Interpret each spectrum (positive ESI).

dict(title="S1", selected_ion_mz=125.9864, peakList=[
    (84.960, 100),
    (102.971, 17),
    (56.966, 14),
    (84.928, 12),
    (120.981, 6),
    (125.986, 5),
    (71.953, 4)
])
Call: Likely calcium adduct ion: CaC3H4NO2+. Elutes at 17.9 min. Collision energy 55.

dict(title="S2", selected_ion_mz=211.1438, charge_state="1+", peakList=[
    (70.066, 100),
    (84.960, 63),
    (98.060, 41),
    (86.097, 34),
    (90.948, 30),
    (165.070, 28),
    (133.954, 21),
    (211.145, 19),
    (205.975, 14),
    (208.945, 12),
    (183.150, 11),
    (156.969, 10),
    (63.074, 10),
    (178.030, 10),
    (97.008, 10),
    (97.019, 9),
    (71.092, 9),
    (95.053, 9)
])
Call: Best ion formula, uncertain: C11H19N2O2+. Elutes at 17.9 min. Collision energy 55.

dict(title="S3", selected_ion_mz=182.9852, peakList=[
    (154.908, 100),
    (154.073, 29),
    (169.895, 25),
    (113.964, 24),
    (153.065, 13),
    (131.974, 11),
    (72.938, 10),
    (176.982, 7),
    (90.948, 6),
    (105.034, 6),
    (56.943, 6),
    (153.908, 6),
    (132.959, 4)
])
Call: Likely inorganic or metal-containing ion. Elutes at 17.9 min. Collision energy 55.

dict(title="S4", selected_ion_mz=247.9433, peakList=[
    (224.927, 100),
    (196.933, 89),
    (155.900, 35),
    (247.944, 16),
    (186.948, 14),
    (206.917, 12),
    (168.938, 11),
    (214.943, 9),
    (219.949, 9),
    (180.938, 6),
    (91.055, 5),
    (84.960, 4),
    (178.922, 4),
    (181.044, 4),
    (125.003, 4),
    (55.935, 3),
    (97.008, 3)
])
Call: Likely inorganic or metal-containing ion. Elutes at 17.9 min. Collision energy 55.

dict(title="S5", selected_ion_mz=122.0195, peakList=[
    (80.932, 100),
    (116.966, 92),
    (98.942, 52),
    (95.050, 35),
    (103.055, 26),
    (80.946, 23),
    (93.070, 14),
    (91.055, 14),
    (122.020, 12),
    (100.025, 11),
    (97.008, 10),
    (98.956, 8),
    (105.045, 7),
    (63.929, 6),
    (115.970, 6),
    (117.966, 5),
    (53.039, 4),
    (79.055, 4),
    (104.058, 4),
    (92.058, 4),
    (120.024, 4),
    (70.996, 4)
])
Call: No confident formula. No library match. The spectrum may be mixed. Elutes at 17.9 min. Collision energy 55.

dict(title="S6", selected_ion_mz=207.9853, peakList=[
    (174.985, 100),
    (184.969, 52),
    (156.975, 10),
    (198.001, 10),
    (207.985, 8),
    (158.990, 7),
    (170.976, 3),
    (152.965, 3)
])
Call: Likely inorganic or metal-containing ion. Elutes at 17.9 min. Collision energy 55.

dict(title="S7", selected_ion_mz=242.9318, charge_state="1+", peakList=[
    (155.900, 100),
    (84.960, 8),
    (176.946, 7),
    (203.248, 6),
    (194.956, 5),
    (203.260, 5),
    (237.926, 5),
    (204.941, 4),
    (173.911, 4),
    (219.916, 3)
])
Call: Likely inorganic or metal-containing ion. Elutes at 17.9 min. Collision energy 55.

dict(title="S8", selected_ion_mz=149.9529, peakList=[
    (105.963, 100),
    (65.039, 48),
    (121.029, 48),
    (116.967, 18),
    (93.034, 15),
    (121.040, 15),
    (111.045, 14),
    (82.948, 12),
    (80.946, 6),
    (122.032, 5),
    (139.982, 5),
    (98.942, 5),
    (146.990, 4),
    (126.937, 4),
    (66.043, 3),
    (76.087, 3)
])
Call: Mass differences fit CO2 to 105.963. No confident formula. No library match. Elutes at 17.9 min. Collision energy 55.

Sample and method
Species: Bacteroides thetaiotaomicron
MS platform: Thermo Q-Exactive HF
Preparation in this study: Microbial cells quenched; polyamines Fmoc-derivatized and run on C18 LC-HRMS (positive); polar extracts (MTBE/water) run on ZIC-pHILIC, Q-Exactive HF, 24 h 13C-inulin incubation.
Method: Fmoc-derivatization-LC-HRMS
Material: microbial cells
Treatment: 13C-labelled inulin tracer
Time: 24 h
Strain: ATCC 29148
Dataset: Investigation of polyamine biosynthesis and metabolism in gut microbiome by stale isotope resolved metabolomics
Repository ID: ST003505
